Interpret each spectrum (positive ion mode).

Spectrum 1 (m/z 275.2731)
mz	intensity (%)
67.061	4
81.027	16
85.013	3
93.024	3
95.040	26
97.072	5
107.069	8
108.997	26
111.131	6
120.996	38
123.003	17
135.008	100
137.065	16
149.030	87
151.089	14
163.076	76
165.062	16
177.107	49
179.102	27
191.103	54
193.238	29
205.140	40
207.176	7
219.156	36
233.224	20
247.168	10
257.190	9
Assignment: Ion formula C20H35+; adduct and structure open. A better scan would help confirm this. Some main peaks are unassigned, so the spectrum may be mixed. Observed at 30.2 min.

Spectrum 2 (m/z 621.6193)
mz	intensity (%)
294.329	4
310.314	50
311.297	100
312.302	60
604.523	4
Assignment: Best ion formula, uncertain: C40H79N2O2+. What was isolated is the M+2 isotope of that ion. Observed at 30.3 min.

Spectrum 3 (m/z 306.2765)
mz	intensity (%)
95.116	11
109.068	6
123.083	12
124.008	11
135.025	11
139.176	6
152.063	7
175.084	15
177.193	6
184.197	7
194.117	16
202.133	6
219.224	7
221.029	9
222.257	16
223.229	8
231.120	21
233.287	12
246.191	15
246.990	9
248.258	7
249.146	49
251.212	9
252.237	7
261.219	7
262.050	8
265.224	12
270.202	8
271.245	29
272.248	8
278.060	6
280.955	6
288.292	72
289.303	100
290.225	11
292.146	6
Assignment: Best ion formula, uncertain: C18H37NNaO+. Another ion of the same compound would help confirm this. Observed at 30.5 min.

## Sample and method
Organism or sample type: Homo sapiens
Acquired on: LTQ Orbitrap Velos
Sample: method: lipidomics, positive mode; time: 18 hours; treatment: MERS-CoV expressing RFP infection; material: Calu-3 2B4 cells
Project: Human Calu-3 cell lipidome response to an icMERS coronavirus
